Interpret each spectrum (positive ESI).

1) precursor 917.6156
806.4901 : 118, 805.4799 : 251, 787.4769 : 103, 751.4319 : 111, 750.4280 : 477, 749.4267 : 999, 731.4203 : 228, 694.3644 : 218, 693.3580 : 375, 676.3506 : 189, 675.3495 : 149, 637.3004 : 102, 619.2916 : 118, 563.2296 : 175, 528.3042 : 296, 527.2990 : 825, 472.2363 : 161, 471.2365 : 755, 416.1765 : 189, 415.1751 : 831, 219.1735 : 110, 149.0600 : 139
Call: [M+H]+ of C56H84O10; a weak lead is CC(C)(C)c1cc(CCC(=O)OCC(CO)(COC(=O)CCc2cc(C(C)(C)C)c(O)c(C(C)(C)C)c2)COC(=O)CCc2cc(C(C)(C)C)c(O)c(C(C)(C)C)c2)cc(C(C)(C)C)c1O or something close to it. Retention 10.8 min.
Structure candidates for C56H84O10 [M+H]+, most likely first: 0.39 CC(C)(C)c1cc(CCC(=O)OCC(CO)(COC(=O)CCc2cc(C(C)(C)C)c(O)c(C(C)(C)C)c2)COC(=O)CCc2cc(C(C)(C)C)c(O)c(C(C)(C)C)c2)cc(C(C)(C)C)c1O; 0.61 other
Peak assignments: m/z 149.0600 C9H9O2+; m/z 219.1735 C15H23O+; m/z 415.1751 C23H27O7+; m/z 527.2990 C31H43O7+; m/z 563.2296 C32H35O9+; m/z 619.2916 C36H43O9+; m/z 637.3004 C36H45O10+; m/z 675.3495 C40H51O9+; m/z 693.3580 C40H53O10+; m/z 731.4203 C44H59O9+ (loss of C12H26O); m/z 749.4267 C44H61O10+ (loss of C12H24); m/z 787.4769 C48H67O9+ (loss of C8H18O); m/z 805.4799 C48H69O10+ (loss of C8H16)

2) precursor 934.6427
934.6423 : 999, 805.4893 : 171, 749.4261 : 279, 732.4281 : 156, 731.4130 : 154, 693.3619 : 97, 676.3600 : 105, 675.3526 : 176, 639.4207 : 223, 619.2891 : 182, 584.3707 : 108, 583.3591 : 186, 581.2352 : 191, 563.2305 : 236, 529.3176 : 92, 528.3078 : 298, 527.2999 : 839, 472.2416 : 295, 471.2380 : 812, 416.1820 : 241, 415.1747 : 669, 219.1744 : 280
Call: Tentative composition C56H88NO10+. This ion alone may not settle the call. Retention 10.8 min.
Peak assignments: m/z 219.1744 C15H23O+; m/z 415.1747 C23H27O7+; m/z 471.2380 C27H35O7+; m/z 527.2999 C31H43O7+; m/z 528.3078 C34H42NO4+; m/z 529.3176 C31H45O7+; m/z 581.2352 C32H37O10+; m/z 583.3591 C35H51O7+; m/z 584.3707 C38H50NO4+; m/z 639.4207 C39H59O7+; m/z 693.3619 C40H53O10+; m/z 749.4261 C44H61O10+ (loss of C12H27N); m/z 805.4893 C48H69O10+ (loss of C8H19N); m/z 934.6423 C56H88NO10+ (precursor)

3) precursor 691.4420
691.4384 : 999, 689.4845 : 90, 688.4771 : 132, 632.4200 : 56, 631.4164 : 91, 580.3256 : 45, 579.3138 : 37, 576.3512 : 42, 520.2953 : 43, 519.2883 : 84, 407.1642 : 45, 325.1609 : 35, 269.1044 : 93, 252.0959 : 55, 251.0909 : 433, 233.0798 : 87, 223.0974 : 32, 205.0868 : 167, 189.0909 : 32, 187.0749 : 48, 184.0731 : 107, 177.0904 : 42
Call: Tentative composition C37H64NaO10+. Retention 10.8 min.
Peak assignments: m/z 205.0868 C12H13O3+; m/z 223.0974 C12H15O4+; m/z 269.1044 C13H17O6+; m/z 407.1642 C19H28NaO8+; m/z 519.2883 C27H44NaO8+ (loss of C10H20O2); m/z 579.3138 C29H48NaO10+ (loss of C8H16); m/z 631.4164 C35H60NaO8+ (loss of C2H4O2); m/z 691.4384 C37H64NaO10+ (precursor)

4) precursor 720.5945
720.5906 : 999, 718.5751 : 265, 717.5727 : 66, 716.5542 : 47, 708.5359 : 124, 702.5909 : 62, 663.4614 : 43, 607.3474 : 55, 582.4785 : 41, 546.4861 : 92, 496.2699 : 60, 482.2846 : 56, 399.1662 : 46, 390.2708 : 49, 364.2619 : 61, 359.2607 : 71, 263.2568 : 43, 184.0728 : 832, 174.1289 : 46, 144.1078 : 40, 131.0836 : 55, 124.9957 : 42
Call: C40H83NO7P+; most likely C40H82NO7P as [M+H]+. No structure assigned. Class: Glycerophospholipids. Retention 10.8 min.
Peak assignments: m/z 174.1289 C12H16N+; m/z 720.5906 C40H83NO7P+ (precursor)

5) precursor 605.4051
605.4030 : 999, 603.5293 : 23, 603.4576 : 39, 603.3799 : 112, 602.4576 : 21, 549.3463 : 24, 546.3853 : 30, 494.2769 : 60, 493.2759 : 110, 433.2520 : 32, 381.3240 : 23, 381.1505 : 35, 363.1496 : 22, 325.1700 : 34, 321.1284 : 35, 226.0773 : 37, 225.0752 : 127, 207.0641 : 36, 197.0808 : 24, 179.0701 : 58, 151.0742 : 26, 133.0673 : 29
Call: Tentative composition C33H58NaO8+. This scan alone may not settle the call. Retention 10.9 min.

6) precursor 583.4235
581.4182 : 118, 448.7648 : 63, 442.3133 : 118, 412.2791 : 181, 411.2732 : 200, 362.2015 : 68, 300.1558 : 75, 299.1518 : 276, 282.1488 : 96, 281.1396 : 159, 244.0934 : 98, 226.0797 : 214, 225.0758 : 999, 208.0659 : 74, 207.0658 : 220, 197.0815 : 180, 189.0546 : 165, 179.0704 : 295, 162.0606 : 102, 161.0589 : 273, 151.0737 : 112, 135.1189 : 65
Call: C33H59O8+; most likely C33H58O8 as [M+H]+. No structure assigned. This ion alone may not settle the call. Retention 10.9 min.
Peak assignments: m/z 151.0737 C9H11O2+; m/z 161.0589 C10H9O2+; m/z 179.0704 C10H11O3+; m/z 189.0546 C11H9O3+; m/z 197.0815 C10H13O4+; m/z 207.0658 C11H11O4+; m/z 225.0758 C11H13O5+; m/z 281.1396 C15H21O5+; m/z 299.1518 C15H23O6+; m/z 411.2732 C23H39O6+ (loss of C10H20O2)

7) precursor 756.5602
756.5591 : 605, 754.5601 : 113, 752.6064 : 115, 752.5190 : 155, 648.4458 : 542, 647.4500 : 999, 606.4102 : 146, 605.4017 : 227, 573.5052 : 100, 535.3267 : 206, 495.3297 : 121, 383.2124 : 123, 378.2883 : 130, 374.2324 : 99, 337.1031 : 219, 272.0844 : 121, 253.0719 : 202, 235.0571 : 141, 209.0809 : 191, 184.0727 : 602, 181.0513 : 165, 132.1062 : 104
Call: Tentatively the lipid PC 34:3 (C42H79NO8P, [M]+). Retention 10.9 min.
Peak assignments: m/z 181.0513 C9H9O4+; m/z 209.0809 C11H13O4+; m/z 606.4102 C31H61NO8P+ (loss of C11H18); m/z 756.5591 C42H79NO8P+ (precursor)

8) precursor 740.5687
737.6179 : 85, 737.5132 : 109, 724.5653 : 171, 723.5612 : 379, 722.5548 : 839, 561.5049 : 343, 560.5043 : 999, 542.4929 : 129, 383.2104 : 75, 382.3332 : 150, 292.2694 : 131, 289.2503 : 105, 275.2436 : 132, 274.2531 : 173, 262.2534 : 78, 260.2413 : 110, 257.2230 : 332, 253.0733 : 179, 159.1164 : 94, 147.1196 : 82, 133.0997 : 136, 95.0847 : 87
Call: C42H78NO9+; most likely C42H77NO9 as [M+H]+. No structure assigned. Class: Sphingolipids. Retention 11.0 min.
Peak assignments: m/z 95.0847 C7H11+; m/z 133.0997 C10H13+; m/z 159.1164 C12H15+; m/z 262.2534 C18H32N+; m/z 274.2531 C19H32N+; m/z 289.2503 C20H33O+; m/z 382.3332 C23H44NO3+; m/z 542.4929 C36H64NO2+ (loss of C6H14O7); m/z 560.5043 C36H66NO3+ (loss of C6H12O6); m/z 722.5548 C42H76NO8+ (loss of H2O)

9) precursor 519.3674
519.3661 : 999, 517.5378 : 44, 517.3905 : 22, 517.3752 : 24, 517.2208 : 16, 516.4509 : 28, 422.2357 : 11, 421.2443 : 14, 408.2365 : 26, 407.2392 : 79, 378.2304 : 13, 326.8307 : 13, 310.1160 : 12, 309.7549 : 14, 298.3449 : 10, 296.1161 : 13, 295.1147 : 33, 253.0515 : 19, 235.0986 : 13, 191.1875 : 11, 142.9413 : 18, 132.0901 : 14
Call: Tentative composition C29H52NaO6+. This ion alone may not settle the call. Retention 11.0 min.

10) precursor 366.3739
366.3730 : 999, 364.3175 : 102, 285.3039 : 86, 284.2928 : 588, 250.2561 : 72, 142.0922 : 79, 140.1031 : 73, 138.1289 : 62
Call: Tentative composition C24H48NO+. Retention 11.1 min.
Structure candidates for C24H47NO [M+H]+, most likely first: 0.20 N-cyclohexyloctadecanamide, CCCCCCCCCCCCCCCCCC(=O)NC1CCCCC1; 0.03 N-cyclohexyl-7-ethyl-2-pentylundecanamide, CCCCCC(CCCCC(CC)CCCC)C(=O)NC1CCCCC1; 0.77 other
Peak assignments: m/z 138.1289 C9H16N+; m/z 284.2928 C18H38NO+ (loss of C6H10); m/z 366.3730 C24H48NO+ (precursor)

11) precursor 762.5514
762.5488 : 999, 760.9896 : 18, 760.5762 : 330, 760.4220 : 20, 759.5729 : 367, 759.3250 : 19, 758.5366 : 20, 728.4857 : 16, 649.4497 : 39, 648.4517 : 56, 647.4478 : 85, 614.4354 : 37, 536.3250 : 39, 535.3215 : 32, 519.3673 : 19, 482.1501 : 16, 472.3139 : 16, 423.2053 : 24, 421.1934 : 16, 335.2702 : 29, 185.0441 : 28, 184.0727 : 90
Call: Tentative composition C42H77NNaO9+. Retention 11.1 min.

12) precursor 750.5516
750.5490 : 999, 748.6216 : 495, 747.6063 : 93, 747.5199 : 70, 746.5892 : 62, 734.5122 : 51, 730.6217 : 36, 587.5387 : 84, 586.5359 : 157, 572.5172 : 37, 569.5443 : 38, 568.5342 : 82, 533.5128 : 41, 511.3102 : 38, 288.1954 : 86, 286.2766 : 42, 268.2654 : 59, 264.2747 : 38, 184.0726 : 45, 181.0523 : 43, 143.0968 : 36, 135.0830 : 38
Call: Ion formula C41H77NNaO9+; adduct and structure open. This ion alone may not settle the call. Retention 11.2 min.

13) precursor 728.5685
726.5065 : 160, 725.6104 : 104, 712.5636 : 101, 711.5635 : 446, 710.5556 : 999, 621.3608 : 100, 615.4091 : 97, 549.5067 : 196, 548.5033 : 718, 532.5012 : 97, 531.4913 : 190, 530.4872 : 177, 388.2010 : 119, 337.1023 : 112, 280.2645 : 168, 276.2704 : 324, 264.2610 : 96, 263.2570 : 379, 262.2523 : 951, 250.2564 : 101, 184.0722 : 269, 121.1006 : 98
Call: Likely the lipid HexCer 35:2;O3 (C41H77NO9, [M+H]+). Retention 11.2 min.
Peak assignments: m/z 121.1006 C9H13+; m/z 262.2523 C18H32N+; m/z 276.2704 C19H34N+; m/z 280.2645 C18H34NO+; m/z 388.2010 C18H30NO8+; m/z 531.4913 C39H63+ (loss of C2H15NO9); m/z 548.5033 C35H66NO3+ (loss of C6H12O6); m/z 710.5556 C41H76NO8+ (loss of H2O)

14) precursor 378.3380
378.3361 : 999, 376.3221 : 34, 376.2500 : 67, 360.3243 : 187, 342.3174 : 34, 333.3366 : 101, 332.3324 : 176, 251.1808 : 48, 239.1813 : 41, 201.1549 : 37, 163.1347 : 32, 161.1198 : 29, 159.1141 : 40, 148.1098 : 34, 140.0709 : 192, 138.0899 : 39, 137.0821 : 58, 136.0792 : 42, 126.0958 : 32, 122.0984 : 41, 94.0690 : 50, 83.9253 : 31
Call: Tentative composition C24H44NO2+. Retention 11.2 min.
Peak assignments: m/z 138.0899 C8H12NO+; m/z 140.0709 C7H10NO2+; m/z 332.3324 C23H42N+ (loss of CH2O2); m/z 342.3174 C24H40N+ (loss of 2 H2O); m/z 360.3243 C24H42NO+ (loss of H2O); m/z 378.3361 C24H44NO2+ (precursor)

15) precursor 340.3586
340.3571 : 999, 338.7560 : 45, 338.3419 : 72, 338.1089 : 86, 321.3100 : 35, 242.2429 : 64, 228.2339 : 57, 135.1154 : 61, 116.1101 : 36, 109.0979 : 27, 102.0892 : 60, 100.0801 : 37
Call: Tentative composition C22H46NO+. This scan alone may not settle the call. Retention 11.4 min.

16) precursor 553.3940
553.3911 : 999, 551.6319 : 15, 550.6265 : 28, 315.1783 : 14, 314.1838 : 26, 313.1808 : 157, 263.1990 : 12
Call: Tentative composition C30H58NaO5S+. This scan alone may not settle the call. Retention 11.5 min.
Structure candidates for C30H58O5S [M+Na]+, most likely first: 0.24 Didodecyl 3,3'-sulphinylbispropionate, CCCCCCCCCCCCOC(=O)CC[S+]([O-])CCC(=O)OCCCCCCCCCCCC; 0.76 other

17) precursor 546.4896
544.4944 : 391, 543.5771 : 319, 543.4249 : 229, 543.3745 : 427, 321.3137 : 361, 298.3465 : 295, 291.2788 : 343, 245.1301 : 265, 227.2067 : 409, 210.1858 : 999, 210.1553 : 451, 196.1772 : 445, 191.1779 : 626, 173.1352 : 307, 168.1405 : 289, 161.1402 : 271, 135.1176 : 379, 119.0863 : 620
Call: Tentative composition C35H64NO3+. Retention 11.6 min.

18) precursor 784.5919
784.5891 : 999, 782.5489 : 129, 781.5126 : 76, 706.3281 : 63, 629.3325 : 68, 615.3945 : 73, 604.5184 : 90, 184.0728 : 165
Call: Tentative composition C44H83NO8P+. Retention 11.6 min.

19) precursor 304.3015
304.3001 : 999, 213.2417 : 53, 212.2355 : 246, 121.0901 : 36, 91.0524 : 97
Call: Likely Benzododecinium, CCCCCCCCCCCC[N+](C)(C)Cc1ccccc1 or a close isomer (C21H38N, [M]+). Class: Benzene and substituted derivatives. Retention 11.6 min.
Structure candidates for C21H38N [M]+, most likely first: 0.47 Benzododecinium, CCCCCCCCCCCC[N+](C)(C)Cc1ccccc1; 0.53 other
Peak assignments: m/z 91.0524 C7H7+; m/z 212.2355 C14H30N+ (loss of C7H8); m/z 304.3001 C21H38N+ (precursor)

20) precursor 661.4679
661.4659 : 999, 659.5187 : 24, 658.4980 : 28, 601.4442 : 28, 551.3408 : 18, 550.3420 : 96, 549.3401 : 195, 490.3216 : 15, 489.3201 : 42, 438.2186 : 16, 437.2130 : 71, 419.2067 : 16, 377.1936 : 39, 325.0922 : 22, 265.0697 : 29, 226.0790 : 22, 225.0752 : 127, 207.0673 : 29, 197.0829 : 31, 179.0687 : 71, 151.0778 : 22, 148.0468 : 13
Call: Tentative composition C37H66NaO8+. Retention 11.7 min.
Peak assignments: m/z 197.0829 C10H13O4+; m/z 207.0673 C11H11O4+; m/z 377.1936 C19H30NaO6+; m/z 419.2067 C21H32NaO7+; m/z 437.2130 C21H34NaO8+; m/z 489.3201 C27H46NaO6+ (loss of C10H20O2); m/z 549.3401 C29H50NaO8+ (loss of C8H16); m/z 601.4442 C35H62NaO6+ (loss of C2H4O2); m/z 661.4659 C37H66NaO8+ (precursor)

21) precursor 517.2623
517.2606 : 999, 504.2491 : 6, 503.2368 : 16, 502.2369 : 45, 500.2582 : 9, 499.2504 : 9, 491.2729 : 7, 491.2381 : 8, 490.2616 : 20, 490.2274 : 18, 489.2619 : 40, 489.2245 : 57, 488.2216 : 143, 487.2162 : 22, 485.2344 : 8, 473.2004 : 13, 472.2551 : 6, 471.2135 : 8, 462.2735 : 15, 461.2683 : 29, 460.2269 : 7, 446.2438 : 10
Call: Tentative composition C33H33N4O2+. Class: Tetrapyrroles and derivatives. Retention 11.8 min.
Structure candidates for C33H32N4O2 [M+H]+, most likely first: 0.30 C=Cc1c(C)c2cc3nc4c5c6[nH]c(cc7nc(cc1[nH]2)C(C)=C7CC)c(C)c6C(=O)C5=C(O)CCC4C3C; 0.70 other
Peak assignments: m/z 446.2438 C32H32NO+ (loss of CHN3O); m/z 460.2269 C32H30NO2+ (loss of CH3N3); m/z 461.2683 C31H33N4+ (loss of C2O2); m/z 471.2135 C31H27N4O+ (loss of C2H6O); m/z 473.2004 C30H25N4O2+ (loss of C3H8); m/z 485.2344 C32H29N4O+ (loss of CH4O); m/z 487.2162 C31H27N4O2+ (loss of C2H6); m/z 489.2619 C32H33N4O+ (loss of CO); m/z 499.2504 C33H31N4O+ (loss of H2O); m/z 517.2606 C33H33N4O2+ (precursor)

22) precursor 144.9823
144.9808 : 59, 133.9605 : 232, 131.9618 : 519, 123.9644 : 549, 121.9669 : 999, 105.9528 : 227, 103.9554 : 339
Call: Likely inorganic or metal-containing ion. Retention 12.0 min.

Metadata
Organism: Cyanobacteria
Mass spectrometer: maXis
Preparation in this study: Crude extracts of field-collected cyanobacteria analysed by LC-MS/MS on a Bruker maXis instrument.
Sample: method: maXis LC-MS/MS; material: field-collected marine cyanobacteria crude extract
Data set: Marine Cyanobacteria of Panamanian and Red Sea Origin
Accession: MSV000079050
